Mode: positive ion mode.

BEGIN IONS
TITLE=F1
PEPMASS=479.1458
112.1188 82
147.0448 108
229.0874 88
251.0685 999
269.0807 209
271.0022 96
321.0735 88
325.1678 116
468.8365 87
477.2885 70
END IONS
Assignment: The ion is C28H24NaO6+. A better scan would help confirm this. Elutes at 551 s.
Peak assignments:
  147.0448 = C9H7O2+
  251.0685 = C14H12NaO3+
  269.0807 = C16H13O4+
  321.0735 = C17H14NaO5+

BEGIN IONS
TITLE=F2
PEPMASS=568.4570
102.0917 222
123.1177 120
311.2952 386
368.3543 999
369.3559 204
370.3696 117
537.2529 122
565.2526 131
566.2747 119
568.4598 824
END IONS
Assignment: Ion formula probably C33H62NO6+. Elutes at 557 s.

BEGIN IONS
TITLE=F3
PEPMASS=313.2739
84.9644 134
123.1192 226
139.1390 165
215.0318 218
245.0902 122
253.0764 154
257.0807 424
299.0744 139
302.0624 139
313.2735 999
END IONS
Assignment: Ion formula probably C19H37O3+. Elutes at 554 s.

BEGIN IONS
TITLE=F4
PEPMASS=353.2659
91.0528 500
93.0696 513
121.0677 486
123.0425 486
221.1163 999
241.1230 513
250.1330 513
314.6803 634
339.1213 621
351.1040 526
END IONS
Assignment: The ion is C19H38NaO4+. This ion alone may not settle the call. Much of the strong signal is not assigned to this ion. Elutes at 556 s.

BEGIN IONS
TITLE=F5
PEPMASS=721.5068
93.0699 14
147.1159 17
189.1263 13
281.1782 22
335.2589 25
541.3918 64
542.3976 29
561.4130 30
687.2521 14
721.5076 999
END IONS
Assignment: By mass alone: 93.0699 C7H9+. Elutes at 559 s.

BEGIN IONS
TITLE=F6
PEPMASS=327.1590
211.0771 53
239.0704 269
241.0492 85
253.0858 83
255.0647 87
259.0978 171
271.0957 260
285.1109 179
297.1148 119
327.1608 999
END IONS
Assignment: Ion C20H23O4+, likely [M+H]+ of C20H22O4; structure open. Elutes at 554 s.
Peak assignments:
  239.0704 = C15H11O3+
  241.0492 = C14H9O4+
  253.0858 = C16H13O3+
  255.0647 = C15H11O4+
  271.0957 = C16H15O4+
  327.1608 = precursor
Candidates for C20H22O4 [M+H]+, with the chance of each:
  Dentatin, C=CC(C)(C)c1c2c(c(OC)c3ccc(=O)oc13)C=CC(C)(C)O2 (0.33)
  Dehydrodieugenol, C=CCc1cc(OC)c(O)c(-c2cc(CC=C)cc(OC)c2O)c1 (0.11)
  CC=CCc1c(C=Cc2ccc(O)c(OC)c2)cc(O)cc1OC (0.06)
  C=CCc1cc(O)c(-c2cc(OC)c(CC=C)cc2O)cc1OC (0.05)
  C=CCc1cc(O)c(-c2c(O)cc(CC=C)cc2OC)c(OC)c1 (0.04)
  not listed (0.41)

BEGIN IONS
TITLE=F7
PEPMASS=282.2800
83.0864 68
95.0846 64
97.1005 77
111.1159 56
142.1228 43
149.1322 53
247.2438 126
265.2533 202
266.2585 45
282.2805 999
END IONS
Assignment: Tentatively the lipid FA 18:1 amide (C18H35NO, [M+H]+). Elutes at 559 s.
Peak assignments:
  83.0864 = C6H11+
  95.0846 = C7H11+
  97.1005 = C7H13+
  111.1159 = C8H15+
  142.1228 = C8H16NO+
  149.1322 = C11H17+
  265.2533 = C18H33O+
  282.2805 = precursor

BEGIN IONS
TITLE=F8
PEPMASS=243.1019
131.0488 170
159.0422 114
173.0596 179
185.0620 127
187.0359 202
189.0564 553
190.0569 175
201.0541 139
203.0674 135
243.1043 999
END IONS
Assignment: Losses from the precursor: C3H6 to 201.0541. By mass alone: 131.0488 C9H7O+. Elutes at 551 s.

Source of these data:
Organism: Citrus sinensis
Instrument: maXis 4G
Preparation in this study: Leaves extracted with ethanol; LC-MS on a maXis 4G QTOF mass spectrometer.
Material: leaf
Method: maXis 4G LC-MS
Extract: ethanol
Study: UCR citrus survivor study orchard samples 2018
